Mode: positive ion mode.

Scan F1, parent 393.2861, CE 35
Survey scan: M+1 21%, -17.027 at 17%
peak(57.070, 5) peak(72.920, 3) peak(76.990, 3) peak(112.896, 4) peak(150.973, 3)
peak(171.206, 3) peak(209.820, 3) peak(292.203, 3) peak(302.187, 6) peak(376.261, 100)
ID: [M+NH4]+ of C21H33N3O3; a weak lead is CC(C)(C)C(=O)Nc1cc(NC(=O)C(C)(C)C)cc(NC(=O)C(C)(C)C)c1 or something close to it. tR 8.6 min.
Peaks: 57.070 C4H9+; 376.261 C21H34N3O3+
Candidates for C21H33N3O3 [M+NH4]+, with the chance of each: CC(C)(C)C(=O)Nc1cc(NC(=O)C(C)(C)C)cc(NC(=O)C(C)(C)C)c1: 0.43; something else: 0.57

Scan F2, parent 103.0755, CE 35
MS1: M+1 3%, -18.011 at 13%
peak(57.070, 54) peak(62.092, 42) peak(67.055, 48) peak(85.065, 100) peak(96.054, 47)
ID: Ion C5H11O2+, likely [M+H]+ of C5H10O2; structure open. tR 8.6 min.
Peaks: 57.070 C4H9+; 67.055 C5H7+; 85.065 C5H9O+
Candidates for C5H10O2 [M+H]+, with the chance of each: 3-hydroxy-3-methyl-2-butanone, CC(=O)C(C)(C)O: 0.15; 3-methylbut-3-ene-2,2-diol, C=C(C)C(C)(O)O: 0.06; 1,2-dimethylcyclopropane-1,2-diol, CC1(O)CC1(C)O: 0.04; 2-methyloxolan-3-ol, CC1OCCC1O: 0.04; something else: 0.71

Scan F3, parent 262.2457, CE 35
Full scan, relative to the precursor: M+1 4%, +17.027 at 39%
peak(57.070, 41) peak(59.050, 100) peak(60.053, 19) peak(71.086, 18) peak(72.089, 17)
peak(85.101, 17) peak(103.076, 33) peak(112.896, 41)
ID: Ion C15H33O3+, likely [M+H]+ of C15H32O3; structure open. Class: Organooxygen compounds. The selected precursor is its M+1 isotope peak. tR 8.6 min.

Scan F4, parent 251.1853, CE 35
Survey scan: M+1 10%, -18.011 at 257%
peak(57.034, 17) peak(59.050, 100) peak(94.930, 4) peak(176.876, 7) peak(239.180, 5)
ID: Tentatively Tetrapropylene glycol, CC(O)COC(C)COC(C)COC(C)CO (C12H26O5, [M+H]+). Class: Organooxygen compounds. tR 8.6 min.
Peaks: 57.034 C3H5O+; 59.050 C3H7O+
Candidates for C12H26O5 [M+H]+, with the chance of each: Tetrapropylene glycol, CC(O)COC(C)COC(C)COC(C)CO: 0.53; CC(O)COC(C)COCC(C)OCC(C)O: 0.06; 1-[2-[2-(2-hydroxypropoxy)propoxy]propoxy]propan-2-ol, CC(O)COCC(C)OCC(C)OCC(C)O: 0.05; CC(O)COCC(C)OC(C)COCC(C)O: 0.05; 3-[3-[3-(3-hydroxypropoxy)propoxy]propoxy]propan-1-ol, OCCCOCCCOCCCOCCCO: 0.05; something else: 0.26

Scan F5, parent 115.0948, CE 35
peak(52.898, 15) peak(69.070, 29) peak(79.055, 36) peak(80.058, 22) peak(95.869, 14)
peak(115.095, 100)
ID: Ion formula C6H12NO+; adduct and structure open. The selected precursor is its M+1 isotope peak. The spectrum may be mixed. tR 8.6 min.

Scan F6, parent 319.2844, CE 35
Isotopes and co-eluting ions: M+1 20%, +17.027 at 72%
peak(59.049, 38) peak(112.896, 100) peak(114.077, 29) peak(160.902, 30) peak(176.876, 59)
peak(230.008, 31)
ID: Ion formula probably C18H39O4+. This ion alone may not settle the call. Much of the strong signal is not assigned to this ion. tR 8.6 min.

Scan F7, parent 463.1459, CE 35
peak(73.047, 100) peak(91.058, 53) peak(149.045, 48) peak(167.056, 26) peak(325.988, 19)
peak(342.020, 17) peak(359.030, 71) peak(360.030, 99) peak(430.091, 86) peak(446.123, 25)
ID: Likely siloxane background ion. tR 8.6 min.

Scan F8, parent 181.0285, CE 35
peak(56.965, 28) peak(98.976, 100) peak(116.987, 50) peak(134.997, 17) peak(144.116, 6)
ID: Likely inorganic or metal-containing ion. tR 8.6 min.

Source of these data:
Species: Vibrio cholerae
Acquired on: Thermo Fusion Orbitrap
Method: hilic pos
Strain: N16961 background
Material: bacterial cells
This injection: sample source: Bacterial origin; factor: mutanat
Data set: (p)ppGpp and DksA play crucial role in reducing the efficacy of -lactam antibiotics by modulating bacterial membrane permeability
